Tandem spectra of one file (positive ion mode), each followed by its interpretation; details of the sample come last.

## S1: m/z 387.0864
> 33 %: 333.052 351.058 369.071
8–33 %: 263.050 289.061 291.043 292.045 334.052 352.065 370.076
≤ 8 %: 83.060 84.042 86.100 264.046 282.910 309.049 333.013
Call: Ion C18H15N2O8+, likely [M+H]+ of C18H14N2O8; structure open. A better scan would help confirm this. Elutes at 1.1 min.
Peak assignments: m/z 83.060 C4H7N2+; m/z 289.061 C17H9N2O3+; m/z 309.049 C16H9N2O5+; m/z 334.052 C15H12NO8+; m/z 351.058 C18H11N2O6+; m/z 369.071 C18H13N2O7+

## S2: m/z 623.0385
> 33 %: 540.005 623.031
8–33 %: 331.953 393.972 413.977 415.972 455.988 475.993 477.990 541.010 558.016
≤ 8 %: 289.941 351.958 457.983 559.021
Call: Likely inorganic or metal-containing ion. A better scan would help confirm this. Elutes at 2.1 min.

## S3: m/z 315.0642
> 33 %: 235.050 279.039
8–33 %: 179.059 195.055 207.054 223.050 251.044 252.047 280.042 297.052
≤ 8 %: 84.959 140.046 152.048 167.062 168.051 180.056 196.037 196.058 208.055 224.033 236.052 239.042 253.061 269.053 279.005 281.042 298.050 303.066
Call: Ion C15H11N2O6+, likely [M+H]+ of C15H10N2O6; structure open. A better scan would help confirm this. Elutes at 1.5 min.
Peak assignments: m/z 179.059 C12H7N2+; m/z 195.055 C12H7N2O+; m/z 207.054 C13H7N2O+; m/z 223.050 C13H7N2O2+; m/z 253.061 C14H9N2O3+; m/z 297.052 C15H9N2O5+

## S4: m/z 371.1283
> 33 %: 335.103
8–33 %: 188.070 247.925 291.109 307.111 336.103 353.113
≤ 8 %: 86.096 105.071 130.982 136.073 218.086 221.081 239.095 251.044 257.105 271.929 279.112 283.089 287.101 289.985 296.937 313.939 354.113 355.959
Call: Ion formula C19H19N2O6+; adduct and structure open. A better scan would help confirm this. Elutes at 3.2 min.
Peak assignments: m/z 86.096 C5H12N+; m/z 105.071 C8H9+; m/z 136.073 C8H10NO+; m/z 188.070 C11H10NO2+; m/z 221.081 C12H13O4+; m/z 257.105 C18H13N2+; m/z 279.112 C17H15N2O2+; m/z 287.101 C15H15N2O4+; m/z 335.103 C19H15N2O4+; m/z 353.113 C19H17N2O5+

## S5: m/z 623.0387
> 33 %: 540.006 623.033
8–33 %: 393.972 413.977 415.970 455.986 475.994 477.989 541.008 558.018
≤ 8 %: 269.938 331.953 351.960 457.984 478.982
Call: Likely inorganic or metal-containing ion. A better scan would help confirm this. Elutes at 0.6 min.

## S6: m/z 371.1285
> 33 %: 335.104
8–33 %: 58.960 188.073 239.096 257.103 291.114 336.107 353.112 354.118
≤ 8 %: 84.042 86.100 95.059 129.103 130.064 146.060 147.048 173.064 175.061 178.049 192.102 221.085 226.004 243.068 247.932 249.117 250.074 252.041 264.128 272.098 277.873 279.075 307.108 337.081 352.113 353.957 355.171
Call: Ion formula probably C19H19N2O6+. A better scan would help confirm this. Elutes at 3.1 min.
Peak assignments: m/z 84.042 C4H6NO+; m/z 95.059 C5H7N2+; m/z 130.064 C9H8N+; m/z 146.060 C9H8NO+; m/z 175.061 C7H11O5+; m/z 178.049 C9H8NO3+; m/z 192.102 C11H14NO2+; m/z 279.075 C16H11N2O3+; m/z 291.114 C18H15N2O2+; m/z 307.108 C18H15N2O3+; m/z 335.104 C19H15N2O4+; m/z 337.081 C18H13N2O5+; m/z 353.112 C19H17N2O5+

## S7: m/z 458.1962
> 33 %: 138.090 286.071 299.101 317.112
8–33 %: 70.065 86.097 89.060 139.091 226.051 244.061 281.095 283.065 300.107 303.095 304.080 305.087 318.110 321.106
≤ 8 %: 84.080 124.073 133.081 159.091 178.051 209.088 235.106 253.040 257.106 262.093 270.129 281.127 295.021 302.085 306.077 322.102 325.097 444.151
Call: Ion formula probably C23H28N3O7+. Elutes at 3.1 min.
Peak assignments: m/z 70.065 C4H8N+; m/z 84.080 C5H10N+; m/z 86.097 C5H12N+; m/z 89.060 C4H9O2+; m/z 124.073 C7H10NO+; m/z 138.090 C8H12NO+; m/z 159.091 C10H11N2+; m/z 178.051 C9H8NO3+; m/z 235.106 C12H15N2O3+; m/z 244.061 C13H10NO4+; m/z 262.093 C10H16NO7+; m/z 281.095 C21H13O+; m/z 281.127 C17H17N2O2+; m/z 286.071 C15H12NO5+; m/z 299.101 C16H15N2O4+; m/z 303.095 C15H15N2O5+; m/z 304.080 C15H14NO6+; m/z 317.112 C16H17N2O5+; m/z 321.106 C15H17N2O6+; m/z 322.102 C14H16N3O6+; m/z 325.097 C21H13N2O2+

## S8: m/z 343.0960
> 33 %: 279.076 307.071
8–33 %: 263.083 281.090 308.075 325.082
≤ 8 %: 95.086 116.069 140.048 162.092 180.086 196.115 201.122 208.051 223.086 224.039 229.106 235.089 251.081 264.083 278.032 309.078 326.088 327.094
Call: Ion C17H15N2O6+, likely [M+H]+ of C17H14N2O6; structure open. Elutes at 2.4 min.
Peak assignments: m/z 223.086 C14H11N2O+; m/z 251.081 C15H11N2O2+; m/z 263.083 C16H11N2O2+; m/z 279.076 C16H11N2O3+; m/z 281.090 C16H13N2O3+; m/z 307.071 C17H11N2O4+; m/z 325.082 C17H13N2O5+

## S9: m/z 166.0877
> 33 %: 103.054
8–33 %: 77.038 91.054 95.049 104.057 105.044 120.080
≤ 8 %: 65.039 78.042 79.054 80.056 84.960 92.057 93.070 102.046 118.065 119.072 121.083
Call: [M+H]+ of C9H11NO2; best candidate, uncertain: Phenylalanine, NC(Cc1ccccc1)C(=O)O. Elutes at 0.5 min.
Chance of each structure for C9H11NO2 [M+H]+: Phenylalanine, NC(Cc1ccccc1)C(=O)O, p=67%; other, p=33%
Peak assignments: m/z 77.038 C6H5+; m/z 79.054 C6H7+; m/z 91.054 C7H7+; m/z 93.070 C7H9+; m/z 95.049 C6H7O+; m/z 103.054 C8H7+; m/z 118.065 C8H8N+; m/z 120.080 C8H10N+

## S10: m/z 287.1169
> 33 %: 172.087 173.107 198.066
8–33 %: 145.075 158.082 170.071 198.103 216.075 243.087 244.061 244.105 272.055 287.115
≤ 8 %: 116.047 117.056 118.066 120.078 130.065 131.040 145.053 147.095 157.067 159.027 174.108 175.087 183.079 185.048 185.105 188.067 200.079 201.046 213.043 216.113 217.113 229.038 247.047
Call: Ion C14H15N4O3+, likely [M+H]+ of C14H14N4O3; structure open. Elutes at 3.0 min.
Chance of each structure for C14H14N4O3 [M+H]+: 10-(2-hydroxyethyl)-7,8-dimethylbenzo[g]pteridine-2,4-dione, Cc1cc2nc3c(=O)[nH]c(=O)nc-3n(CCO)c2cc1C, p=34%; other, p=66%
Peak assignments: m/z 118.066 C8H8N+; m/z 130.065 C9H8N+; m/z 145.075 C9H9N2+; m/z 170.071 C10H8N3+; m/z 172.087 C10H10N3+; m/z 173.107 C11H13N2+; m/z 175.087 C10H11N2O+; m/z 198.103 C12H12N3+; m/z 200.079 C11H10N3O+; m/z 216.075 C11H10N3O2+; m/z 216.113 C12H14N3O+; m/z 243.087 C12H11N4O2+; m/z 244.105 C13H14N3O2+; m/z 287.115 C14H15N4O3+ precursor

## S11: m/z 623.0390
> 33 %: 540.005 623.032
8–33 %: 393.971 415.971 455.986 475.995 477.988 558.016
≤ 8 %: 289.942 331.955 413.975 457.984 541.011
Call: Likely inorganic or metal-containing ion. A better scan would help confirm this. Elutes at 1.1 min.

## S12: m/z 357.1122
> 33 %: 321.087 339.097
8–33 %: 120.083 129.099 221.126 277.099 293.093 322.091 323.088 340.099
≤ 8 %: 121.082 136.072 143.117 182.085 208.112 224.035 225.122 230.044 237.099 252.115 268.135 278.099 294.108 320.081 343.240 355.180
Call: Ion C18H17N2O6+, likely [M+H]+ of C18H16N2O6; structure open. A better scan would help confirm this. Elutes at 2.8 min.
Chance of each structure for C18H16N2O6 [M+H]+: minocromil, CCCc1c2nc(C(=O)O)cc(NC)c2cc2c(=O)cc(C(=O)O)oc12, p=6%; CC1(C)C=Cc2cc(-c3c(C(=O)O)c(N)[nH]c(=O)c3C(=O)O)ccc2O1, p=3%; CCCCc1cc2c(=O)cc(C(=O)O)[nH]c2c2c(=O)cc(C(=O)O)[nH]c12, p=3%; other, p=88%
Peak assignments: m/z 208.112 C15H14N+; m/z 230.044 C12H8NO4+; m/z 237.099 C15H13N2O+; m/z 277.099 C17H13N2O2+; m/z 293.093 C17H13N2O3+; m/z 321.087 C18H13N2O4+; m/z 339.097 C18H15N2O5+

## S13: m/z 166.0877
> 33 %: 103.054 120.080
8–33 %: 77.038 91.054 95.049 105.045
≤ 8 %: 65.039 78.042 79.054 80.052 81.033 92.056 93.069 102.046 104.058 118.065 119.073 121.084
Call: [M+H]+ of C9H11NO2; best candidate, uncertain: Phenylalanine, NC(Cc1ccccc1)C(=O)O. Elutes at 0.5 min.
Chance of each structure for C9H11NO2 [M+H]+: Phenylalanine, NC(Cc1ccccc1)C(=O)O, p=67%; other, p=33%
Peak assignments: m/z 77.038 C6H5+; m/z 79.054 C6H7+; m/z 91.054 C7H7+; m/z 93.069 C7H9+; m/z 95.049 C6H7O+; m/z 103.054 C8H7+; m/z 120.080 C8H10N+

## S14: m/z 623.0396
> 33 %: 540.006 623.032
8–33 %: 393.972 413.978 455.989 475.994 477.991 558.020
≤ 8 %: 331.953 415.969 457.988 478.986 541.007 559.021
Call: Likely inorganic or metal-containing ion. A better scan would help confirm this. Elutes at 2.7 min.

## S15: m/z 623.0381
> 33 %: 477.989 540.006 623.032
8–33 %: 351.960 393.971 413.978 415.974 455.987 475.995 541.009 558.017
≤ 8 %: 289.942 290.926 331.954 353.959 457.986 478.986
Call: Likely inorganic or metal-containing ion. A better scan would help confirm this. Elutes at 0.6 min.

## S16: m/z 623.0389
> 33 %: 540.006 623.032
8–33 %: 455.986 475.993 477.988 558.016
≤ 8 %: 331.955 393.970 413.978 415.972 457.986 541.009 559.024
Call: Likely inorganic or metal-containing ion. A better scan would help confirm this. Elutes at 1.6 min.

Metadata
Sample origin: Homo sapiens
Acquired on: maXis
Preparation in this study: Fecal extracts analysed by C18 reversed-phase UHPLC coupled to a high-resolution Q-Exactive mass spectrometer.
Sample: clinical group: ulcerative colitis; material: feces
Title: IBD Severity Part 2 Human Samples
